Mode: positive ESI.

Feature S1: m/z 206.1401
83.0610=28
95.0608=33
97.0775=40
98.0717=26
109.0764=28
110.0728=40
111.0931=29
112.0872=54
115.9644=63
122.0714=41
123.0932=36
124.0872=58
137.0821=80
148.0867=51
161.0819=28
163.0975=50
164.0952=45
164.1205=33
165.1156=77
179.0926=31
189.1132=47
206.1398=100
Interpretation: Best ion formula, uncertain: C10H16N5+. Elutes at 460 s.

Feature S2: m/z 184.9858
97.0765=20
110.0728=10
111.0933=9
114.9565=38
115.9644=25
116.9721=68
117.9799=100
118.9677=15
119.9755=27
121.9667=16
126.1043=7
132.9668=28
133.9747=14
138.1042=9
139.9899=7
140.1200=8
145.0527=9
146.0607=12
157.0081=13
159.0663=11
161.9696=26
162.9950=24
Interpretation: Likely inorganic or metal-containing ion. (p = 0.80). Elutes at 461 s.

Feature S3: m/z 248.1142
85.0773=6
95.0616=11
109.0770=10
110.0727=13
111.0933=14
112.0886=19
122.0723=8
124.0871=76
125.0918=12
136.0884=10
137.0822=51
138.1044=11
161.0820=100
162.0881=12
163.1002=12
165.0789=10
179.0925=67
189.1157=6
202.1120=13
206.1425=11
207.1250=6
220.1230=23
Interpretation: Best ion formula, uncertain: C11H14N5O2+. (p = 0.61). Elutes at 461 s.
Fragment ions: 179.0925: C8H11N4O+ loss of C3H3NO; 161.0820: C8H9N4+ loss of C3H5NO2; 137.0822: C6H9N4+; 124.0871: C6H10N3+; 122.0723: C6H8N3+; 109.0770: C6H9N2+; 95.0616: C5H7N2+; 85.0773: C4H9N2+

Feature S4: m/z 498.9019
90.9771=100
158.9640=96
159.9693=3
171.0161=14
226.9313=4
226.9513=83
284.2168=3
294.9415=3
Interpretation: Probably not a sample metabolite as such: salt cluster ion, C7H3O10F6Na6+. (p = 0.96). Elutes at 461 s.

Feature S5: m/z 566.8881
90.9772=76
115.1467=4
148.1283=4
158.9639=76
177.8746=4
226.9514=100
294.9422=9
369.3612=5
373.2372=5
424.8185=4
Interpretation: Likely inorganic or metal-containing ion. (p = 0.80). Elutes at 461 s.

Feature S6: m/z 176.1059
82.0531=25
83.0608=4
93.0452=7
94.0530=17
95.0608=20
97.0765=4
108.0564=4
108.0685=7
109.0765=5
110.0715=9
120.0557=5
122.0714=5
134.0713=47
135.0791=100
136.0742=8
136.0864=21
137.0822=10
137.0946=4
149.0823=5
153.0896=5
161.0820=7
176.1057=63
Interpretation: Small ions: 137.0822 C6H9N4+, 134.0713 C7H8N3+, 122.0714 C6H8N3+, 120.0557 C6H6N3+, 110.0715 C5H8N3+, 109.0765 C6H9N2+. Elutes at 462 s.

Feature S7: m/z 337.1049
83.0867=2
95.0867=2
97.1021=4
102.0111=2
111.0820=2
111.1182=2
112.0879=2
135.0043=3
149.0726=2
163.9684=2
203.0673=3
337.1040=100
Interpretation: Best ion formula, uncertain: C18H18NaO5+. This scan alone may not settle the call. Elutes at 462 s.

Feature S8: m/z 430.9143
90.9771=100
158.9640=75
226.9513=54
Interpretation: Probably not a sample metabolite as such: salt cluster ion, C6H6O12Na7+. (p = 0.84). Elutes at 462 s.

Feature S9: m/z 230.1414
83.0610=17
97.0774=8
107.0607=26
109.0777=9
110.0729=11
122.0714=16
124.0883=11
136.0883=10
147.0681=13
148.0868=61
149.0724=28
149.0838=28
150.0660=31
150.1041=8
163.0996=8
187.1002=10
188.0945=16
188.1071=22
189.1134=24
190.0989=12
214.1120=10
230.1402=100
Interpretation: Neutral losses: C3H6 to 188.0945. Small ions: 122.0714 C6H8N3+, 107.0607 C6H7N2+, 83.0610 C4H7N2+. Elutes at 463 s.

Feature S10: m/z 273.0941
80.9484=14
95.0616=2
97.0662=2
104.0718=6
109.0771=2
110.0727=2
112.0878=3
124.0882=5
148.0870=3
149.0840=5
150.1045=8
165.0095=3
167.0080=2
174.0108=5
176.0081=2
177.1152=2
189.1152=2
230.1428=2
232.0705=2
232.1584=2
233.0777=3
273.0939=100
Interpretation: Small ions: 148.0870 C8H10N3+. Elutes at 464 s.

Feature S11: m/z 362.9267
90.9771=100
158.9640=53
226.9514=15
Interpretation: Probably not a sample metabolite as such: salt cluster ion, C5H5O10Na6+. (p = 0.94). Elutes at 464 s.

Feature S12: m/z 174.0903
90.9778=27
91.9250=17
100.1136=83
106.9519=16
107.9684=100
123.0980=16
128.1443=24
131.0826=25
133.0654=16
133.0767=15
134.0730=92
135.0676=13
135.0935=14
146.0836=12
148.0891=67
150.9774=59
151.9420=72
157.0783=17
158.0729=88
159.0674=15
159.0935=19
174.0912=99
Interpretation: Small ions: 159.0674 C8H7N4+, 133.0767 C8H9N2+. Elutes at 465 s.

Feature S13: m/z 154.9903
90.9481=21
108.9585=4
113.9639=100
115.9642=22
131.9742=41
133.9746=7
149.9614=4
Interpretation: Likely inorganic or metal-containing ion. (p = 0.80). Elutes at 470 s.

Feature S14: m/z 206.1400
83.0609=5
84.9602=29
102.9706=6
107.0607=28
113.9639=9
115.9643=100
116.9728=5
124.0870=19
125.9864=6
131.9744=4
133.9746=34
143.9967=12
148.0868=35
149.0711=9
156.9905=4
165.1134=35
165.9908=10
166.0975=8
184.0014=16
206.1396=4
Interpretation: Ion formula C10H16N5+; adduct and structure open. This scan alone may not settle the call. Much of the strong signal is not assigned to this ion. Elutes at 470 s.

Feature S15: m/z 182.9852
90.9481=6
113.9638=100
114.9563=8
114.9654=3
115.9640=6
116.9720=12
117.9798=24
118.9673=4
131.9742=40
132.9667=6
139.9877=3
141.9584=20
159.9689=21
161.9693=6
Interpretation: Likely inorganic or metal-containing ion. (p = 0.80). Elutes at 470 s.

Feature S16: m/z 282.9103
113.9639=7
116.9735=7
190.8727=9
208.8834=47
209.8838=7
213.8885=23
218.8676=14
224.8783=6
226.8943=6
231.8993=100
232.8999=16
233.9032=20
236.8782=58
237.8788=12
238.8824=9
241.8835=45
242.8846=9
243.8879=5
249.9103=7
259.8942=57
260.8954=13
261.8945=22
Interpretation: Likely inorganic or metal-containing ion. (p = 0.80). Elutes at 471 s.

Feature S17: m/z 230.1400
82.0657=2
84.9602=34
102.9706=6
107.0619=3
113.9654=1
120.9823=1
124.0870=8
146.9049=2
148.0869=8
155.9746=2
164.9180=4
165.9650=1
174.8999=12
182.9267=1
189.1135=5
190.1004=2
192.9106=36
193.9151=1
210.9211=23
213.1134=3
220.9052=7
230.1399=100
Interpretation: Best ion formula, uncertain: C12H16N5+. Much of the strong signal is not assigned to this ion. Elutes at 474 s.

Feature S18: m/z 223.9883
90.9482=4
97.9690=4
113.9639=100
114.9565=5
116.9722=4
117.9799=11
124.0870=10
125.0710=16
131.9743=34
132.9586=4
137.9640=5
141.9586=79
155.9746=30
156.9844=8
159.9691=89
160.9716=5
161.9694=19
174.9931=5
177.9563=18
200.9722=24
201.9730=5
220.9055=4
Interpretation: Likely inorganic or metal-containing ion. (p = 0.80). Elutes at 474 s.

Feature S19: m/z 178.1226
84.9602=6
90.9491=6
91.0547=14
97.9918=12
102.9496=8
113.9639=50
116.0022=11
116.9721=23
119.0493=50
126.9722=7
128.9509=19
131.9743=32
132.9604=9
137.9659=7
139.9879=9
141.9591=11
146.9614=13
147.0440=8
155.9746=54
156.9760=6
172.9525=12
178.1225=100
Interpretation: Best ion formula, uncertain: C11H16NO+. Much of the strong signal is not assigned to this ion. Elutes at 474 s.

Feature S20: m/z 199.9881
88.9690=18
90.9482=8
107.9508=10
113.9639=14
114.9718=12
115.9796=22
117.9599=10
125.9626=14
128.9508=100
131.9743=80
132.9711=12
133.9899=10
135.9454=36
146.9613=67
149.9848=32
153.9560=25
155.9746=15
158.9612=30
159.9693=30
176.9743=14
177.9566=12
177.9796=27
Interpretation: Likely inorganic or metal-containing ion. (p = 0.80). Elutes at 475 s.

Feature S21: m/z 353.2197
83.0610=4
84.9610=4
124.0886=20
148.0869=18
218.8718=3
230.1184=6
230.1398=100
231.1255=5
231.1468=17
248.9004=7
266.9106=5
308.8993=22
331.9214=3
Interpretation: Probably not a sample metabolite as such: magnesium adduct ion, MgC13H35N3O4S+. (p = 0.71). Elutes at 476 s.

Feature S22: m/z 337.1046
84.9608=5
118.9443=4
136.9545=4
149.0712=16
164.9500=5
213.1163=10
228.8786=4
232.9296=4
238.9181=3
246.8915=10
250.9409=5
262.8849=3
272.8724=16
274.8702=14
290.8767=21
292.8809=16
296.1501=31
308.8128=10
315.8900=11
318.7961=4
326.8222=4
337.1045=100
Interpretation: Best ion formula, uncertain: C18H18NaO5+. Another ion of the same compound would help confirm this. Much of the strong signal is not assigned to this ion. Elutes at 477 s.

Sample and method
Sample origin: Homo sapiens
Mass spectrometer: Q Exactive
Study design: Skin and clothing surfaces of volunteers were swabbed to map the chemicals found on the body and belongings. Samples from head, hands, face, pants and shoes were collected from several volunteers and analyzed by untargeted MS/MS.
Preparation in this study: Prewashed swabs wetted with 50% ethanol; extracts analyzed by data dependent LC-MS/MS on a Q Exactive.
Sample: extract: 50% ethanol swab; material: skin and surface swab
Study: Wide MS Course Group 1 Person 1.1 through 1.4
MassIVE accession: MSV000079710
